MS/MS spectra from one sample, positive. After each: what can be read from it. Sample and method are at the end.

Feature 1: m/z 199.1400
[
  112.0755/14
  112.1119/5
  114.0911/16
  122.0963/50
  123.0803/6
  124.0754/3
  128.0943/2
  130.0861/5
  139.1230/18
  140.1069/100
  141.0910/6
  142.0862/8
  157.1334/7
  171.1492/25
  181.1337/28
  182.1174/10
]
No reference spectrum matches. No confident formula. It comes off at 23.3 min.

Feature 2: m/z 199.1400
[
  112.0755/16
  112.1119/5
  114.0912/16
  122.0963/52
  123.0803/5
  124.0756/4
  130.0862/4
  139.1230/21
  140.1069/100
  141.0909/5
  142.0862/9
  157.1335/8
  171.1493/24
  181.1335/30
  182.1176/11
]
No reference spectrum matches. No confident formula. It comes off at 21.0 min.

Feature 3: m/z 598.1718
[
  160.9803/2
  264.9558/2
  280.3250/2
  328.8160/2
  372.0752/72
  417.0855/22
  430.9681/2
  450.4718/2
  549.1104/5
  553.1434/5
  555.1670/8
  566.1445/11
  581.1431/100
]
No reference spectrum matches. Formula candidates: C30H32NO10S+, score 0.16. Neutral losses: NH3 to 581.1431, CH4O to 566.1445. It comes off at 20.9 min.

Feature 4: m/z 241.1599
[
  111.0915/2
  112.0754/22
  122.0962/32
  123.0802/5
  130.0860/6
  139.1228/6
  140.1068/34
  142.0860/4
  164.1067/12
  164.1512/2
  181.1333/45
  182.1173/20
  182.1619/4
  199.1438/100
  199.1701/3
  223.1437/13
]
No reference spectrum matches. No confident formula. It comes off at 19.1 min.

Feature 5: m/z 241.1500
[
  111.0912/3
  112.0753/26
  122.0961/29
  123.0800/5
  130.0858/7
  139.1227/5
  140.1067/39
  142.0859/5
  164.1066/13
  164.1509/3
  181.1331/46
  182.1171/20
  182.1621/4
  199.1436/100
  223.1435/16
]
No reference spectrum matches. No confident formula. It comes off at 22.7 min.

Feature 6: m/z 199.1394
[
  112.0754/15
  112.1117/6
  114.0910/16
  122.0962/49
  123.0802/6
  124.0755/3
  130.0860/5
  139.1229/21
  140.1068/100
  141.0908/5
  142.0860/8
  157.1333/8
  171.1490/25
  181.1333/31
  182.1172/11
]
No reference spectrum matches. No confident formula. It comes off at 22.2 min.

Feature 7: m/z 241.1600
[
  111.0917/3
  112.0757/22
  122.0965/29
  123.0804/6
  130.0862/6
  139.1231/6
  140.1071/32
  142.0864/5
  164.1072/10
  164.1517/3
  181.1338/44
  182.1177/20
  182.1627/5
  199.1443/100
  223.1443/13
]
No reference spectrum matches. No confident formula. It comes off at 18.4 min.

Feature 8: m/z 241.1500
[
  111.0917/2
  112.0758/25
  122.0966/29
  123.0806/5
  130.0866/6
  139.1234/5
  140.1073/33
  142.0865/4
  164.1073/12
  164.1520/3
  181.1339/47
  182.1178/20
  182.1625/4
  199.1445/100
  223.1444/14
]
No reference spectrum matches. No confident formula. It comes off at 20.5 min.

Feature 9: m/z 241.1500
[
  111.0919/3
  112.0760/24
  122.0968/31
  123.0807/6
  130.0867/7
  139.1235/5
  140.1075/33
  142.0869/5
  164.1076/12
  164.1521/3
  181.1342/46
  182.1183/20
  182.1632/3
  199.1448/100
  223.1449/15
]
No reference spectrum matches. No confident formula. It comes off at 21.6 min.

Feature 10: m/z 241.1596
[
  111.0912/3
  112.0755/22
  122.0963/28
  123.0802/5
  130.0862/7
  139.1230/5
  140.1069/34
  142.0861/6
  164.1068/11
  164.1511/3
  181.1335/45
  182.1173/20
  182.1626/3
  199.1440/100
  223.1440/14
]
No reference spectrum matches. No confident formula. It comes off at 22.0 min.

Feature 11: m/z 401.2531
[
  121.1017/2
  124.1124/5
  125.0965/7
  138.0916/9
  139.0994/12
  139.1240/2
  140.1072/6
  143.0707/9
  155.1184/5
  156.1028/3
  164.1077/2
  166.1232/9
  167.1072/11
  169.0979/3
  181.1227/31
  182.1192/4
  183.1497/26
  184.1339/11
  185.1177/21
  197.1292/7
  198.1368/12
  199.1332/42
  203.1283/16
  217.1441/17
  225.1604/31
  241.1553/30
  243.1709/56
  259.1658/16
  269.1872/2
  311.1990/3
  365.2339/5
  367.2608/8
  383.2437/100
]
Likely Bonactin, CCC(O)CC1CCC(C(C)C(=O)OC(C)CC2CCC(C(C)C(=O)O)O2)O1 or a close isomer (C21H36O7, [M+H]+). It comes off at 22.3 min.
Chance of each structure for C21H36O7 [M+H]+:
- Bonactin, CCC(O)CC1CCC(C(C)C(=O)OC(C)CC2CCC(C(C)C(=O)O)O2)O1 0.14
- homononactyl nonactate, CCC(CC1CCC(C(C)C(=O)O)O1)OC(=O)C(C)C1CCC(CC(C)O)O1 0.06
- Feigrisolide C, CCC(O)CC1CCC(O)C(C)C(=O)OC(C)CC2CCC(O2)C(C)C(=O)O1 0.04
- not listed 0.76
Peak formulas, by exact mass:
- 125.0965 C8H13O+
- 143.0707 C7H11O3+
- 167.1072 C10H15O2+
- 185.1177 C10H17O3+
- 203.1283 C10H19O4+
- 217.1441 C11H21O4+
- 365.2339 C21H33O5+ (loss of 2 H2O)
- 383.2437 C21H35O6+ (loss of H2O)

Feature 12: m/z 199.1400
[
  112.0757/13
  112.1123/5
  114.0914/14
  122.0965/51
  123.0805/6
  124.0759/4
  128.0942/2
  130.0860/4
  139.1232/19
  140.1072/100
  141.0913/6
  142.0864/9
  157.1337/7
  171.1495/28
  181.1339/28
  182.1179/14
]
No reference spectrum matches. No confident formula. It comes off at 18.5 min.

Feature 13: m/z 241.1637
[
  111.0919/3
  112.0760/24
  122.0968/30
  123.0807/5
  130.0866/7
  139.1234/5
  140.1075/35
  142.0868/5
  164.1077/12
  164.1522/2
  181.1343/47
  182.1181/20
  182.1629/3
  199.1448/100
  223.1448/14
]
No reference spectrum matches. No confident formula. It comes off at 22.5 min.

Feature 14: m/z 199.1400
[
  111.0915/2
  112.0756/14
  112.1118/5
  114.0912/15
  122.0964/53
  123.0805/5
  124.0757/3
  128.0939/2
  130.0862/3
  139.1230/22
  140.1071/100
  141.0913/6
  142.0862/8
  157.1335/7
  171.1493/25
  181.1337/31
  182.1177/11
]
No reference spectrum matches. No confident formula. It comes off at 20.1 min.

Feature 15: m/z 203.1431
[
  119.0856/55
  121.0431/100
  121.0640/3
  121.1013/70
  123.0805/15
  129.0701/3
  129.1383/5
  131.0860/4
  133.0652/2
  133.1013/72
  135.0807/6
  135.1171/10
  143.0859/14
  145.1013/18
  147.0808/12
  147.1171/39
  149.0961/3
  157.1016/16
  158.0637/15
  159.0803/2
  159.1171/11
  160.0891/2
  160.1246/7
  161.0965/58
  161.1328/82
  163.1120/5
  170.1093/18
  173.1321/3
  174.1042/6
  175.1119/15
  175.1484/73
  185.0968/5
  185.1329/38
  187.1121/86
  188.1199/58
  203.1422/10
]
Ion formula C14H19O+; adduct and structure open. It comes off at 19.7 min.
Peak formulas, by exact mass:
- 119.0856 C9H11+ (loss of C5H8O)
- 121.1013 C9H13+ (loss of C5H6O)
- 133.1013 C10H13+ (loss of C4H6O)
- 135.0807 C9H11O+ (loss of C5H8)
- 135.1171 C10H15+ (loss of C4H4O)
- 143.0859 C11H11+ (loss of C3H8O)
- 145.1013 C11H13+ (loss of C3H6O)
- 147.0808 C10H11O+ (loss of C4H8)
- 147.1171 C11H15+ (loss of C3H4O)
- 157.1016 C12H13+ (loss of C2H6O)
- 159.1171 C12H15+ (loss of C2H4O)
- 161.0965 C11H13O+ (loss of C3H6)
- 161.1328 C12H17+ (loss of C2H2O)
- 163.1120 C11H15O+ (loss of C3H4)
- 175.1119 C12H15O+ (loss of C2H4)
- 175.1484 C13H19+ (loss of CO)
- 185.1329 C14H17+ (loss of H2O)
- 187.1121 C13H15O+ (loss of CH4)
- 203.1422 C14H19O+ precursor

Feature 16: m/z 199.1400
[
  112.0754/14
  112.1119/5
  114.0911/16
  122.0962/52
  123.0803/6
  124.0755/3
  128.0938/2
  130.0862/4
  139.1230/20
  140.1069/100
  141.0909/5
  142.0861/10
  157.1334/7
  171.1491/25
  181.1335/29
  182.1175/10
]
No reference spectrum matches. No confident formula. It comes off at 20.6 min.

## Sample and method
Species: Actinomycetes
Preparation in this study: Actinomycete culture extracts (ethyl acetate, DCM/MeOH and other fractions); UltiMate 3000 UPLC with Bruker Maxis Q-TOF, ESI.
Extract: dichloromethane/methanol
Project: T ISH SEVEN STRAIN MODELLING
